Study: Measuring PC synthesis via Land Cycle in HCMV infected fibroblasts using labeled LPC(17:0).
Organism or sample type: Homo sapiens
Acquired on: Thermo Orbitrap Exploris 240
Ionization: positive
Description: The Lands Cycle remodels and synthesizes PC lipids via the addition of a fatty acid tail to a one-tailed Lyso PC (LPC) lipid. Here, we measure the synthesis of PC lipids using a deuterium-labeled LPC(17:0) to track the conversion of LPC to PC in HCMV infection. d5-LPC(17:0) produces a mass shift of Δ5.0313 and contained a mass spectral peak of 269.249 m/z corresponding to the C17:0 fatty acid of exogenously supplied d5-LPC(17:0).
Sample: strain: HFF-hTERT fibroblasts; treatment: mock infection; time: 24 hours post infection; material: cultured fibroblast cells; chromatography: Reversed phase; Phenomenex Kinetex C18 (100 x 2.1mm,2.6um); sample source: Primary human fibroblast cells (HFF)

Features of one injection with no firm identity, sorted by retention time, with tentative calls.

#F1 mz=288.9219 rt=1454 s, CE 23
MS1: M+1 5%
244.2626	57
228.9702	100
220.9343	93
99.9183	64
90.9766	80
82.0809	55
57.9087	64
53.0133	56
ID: Likely inorganic or metal-containing ion. Estimated probability 0.65.

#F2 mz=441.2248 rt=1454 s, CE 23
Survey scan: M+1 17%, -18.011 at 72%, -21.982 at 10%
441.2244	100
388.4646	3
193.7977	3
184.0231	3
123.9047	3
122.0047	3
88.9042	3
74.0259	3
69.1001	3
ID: Ion formula probably C24H34NaO6+. A better scan would help confirm this.

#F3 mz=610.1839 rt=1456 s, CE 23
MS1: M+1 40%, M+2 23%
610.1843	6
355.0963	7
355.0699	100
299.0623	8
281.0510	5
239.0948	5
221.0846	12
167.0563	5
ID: Likely siloxane background ion. A better scan would help confirm this. Estimated probability 0.93.

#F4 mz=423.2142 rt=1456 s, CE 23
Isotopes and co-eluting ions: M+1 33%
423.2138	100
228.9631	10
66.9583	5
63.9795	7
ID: Ion formula probably C24H32NaO5+. Another ion of the same compound would help confirm this.

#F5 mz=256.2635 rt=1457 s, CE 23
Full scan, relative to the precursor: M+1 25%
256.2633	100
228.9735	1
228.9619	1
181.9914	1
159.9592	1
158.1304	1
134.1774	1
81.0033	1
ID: Ion formula probably C16H34NO+.

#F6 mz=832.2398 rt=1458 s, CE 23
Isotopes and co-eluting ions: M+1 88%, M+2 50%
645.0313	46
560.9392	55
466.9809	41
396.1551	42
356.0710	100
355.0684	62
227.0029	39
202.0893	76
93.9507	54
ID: Likely siloxane background ion. A better scan would help confirm this. Estimated probability 0.93.

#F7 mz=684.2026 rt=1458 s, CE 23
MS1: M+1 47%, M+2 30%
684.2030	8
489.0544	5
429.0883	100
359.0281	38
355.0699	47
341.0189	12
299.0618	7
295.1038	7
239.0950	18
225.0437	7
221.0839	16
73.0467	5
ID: Likely siloxane background ion. Estimated probability 0.95.

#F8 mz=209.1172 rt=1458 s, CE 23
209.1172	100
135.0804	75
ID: Composition C12H17O3+; not identified further. A better scan would help confirm this. Estimated probability 0.97.
Peak formulas, by exact mass: 135.0804 = C9H11O+ loss of C3H6O2 | 209.1172 = precursor

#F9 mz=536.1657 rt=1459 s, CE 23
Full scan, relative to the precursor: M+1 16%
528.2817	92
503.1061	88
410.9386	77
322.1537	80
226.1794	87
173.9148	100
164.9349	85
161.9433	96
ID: Likely siloxane background ion. A better scan would help confirm this. Estimated probability 0.93.

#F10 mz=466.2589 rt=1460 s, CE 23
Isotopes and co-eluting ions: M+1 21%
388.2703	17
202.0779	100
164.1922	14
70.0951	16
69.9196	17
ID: Formula candidates: C20H40N3O7S+ (score 0.10, explains 54%).

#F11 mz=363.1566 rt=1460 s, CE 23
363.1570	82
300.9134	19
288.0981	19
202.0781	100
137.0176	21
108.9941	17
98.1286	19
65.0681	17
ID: Ion formula probably C21H24NaO4+. Another ion of the same compound would help confirm this. Some main peaks are unassigned, so the spectrum may be mixed.

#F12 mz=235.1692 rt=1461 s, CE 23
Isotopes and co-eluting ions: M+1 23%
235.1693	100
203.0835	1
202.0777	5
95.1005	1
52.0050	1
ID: Ion formula probably C15H23O2+. A better scan would help confirm this.

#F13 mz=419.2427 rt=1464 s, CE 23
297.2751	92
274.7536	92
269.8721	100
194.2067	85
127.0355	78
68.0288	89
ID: Ion formula probably C24H35O6+. Another ion of the same compound would help confirm this. Some main peaks are unassigned, so the spectrum may be mixed. The spectrum may be mixed.

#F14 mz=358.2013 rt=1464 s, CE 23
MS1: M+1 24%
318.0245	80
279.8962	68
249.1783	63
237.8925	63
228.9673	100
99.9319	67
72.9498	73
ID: Composition C21H28NO4+; not identified further. A better scan would help confirm this. Some main peaks are unassigned, so the spectrum may be mixed.

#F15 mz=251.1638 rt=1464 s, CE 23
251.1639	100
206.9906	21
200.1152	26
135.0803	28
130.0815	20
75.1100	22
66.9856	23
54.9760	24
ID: Ion formula probably C15H23O3+.

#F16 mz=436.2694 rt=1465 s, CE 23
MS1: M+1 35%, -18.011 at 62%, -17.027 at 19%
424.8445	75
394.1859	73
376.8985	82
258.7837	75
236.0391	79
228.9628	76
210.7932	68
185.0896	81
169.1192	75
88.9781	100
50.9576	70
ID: Ion formula probably C24H38NO6+. Another ion of the same compound would help confirm this. Some main peaks are unassigned, so the spectrum may be mixed.

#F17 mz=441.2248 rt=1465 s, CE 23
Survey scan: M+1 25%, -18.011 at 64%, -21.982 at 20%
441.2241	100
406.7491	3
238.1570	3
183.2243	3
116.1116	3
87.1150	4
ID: Ion formula probably C24H34NaO6+.

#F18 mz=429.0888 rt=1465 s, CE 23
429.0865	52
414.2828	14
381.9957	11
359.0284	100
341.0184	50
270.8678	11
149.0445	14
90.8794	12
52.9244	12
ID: Likely siloxane background ion. Estimated probability 0.95.

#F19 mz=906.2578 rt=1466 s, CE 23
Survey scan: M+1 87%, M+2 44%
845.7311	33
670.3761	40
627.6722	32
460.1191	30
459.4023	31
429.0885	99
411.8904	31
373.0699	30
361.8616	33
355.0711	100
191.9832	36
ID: Likely siloxane background ion. A better scan would help confirm this. Estimated probability 0.93.
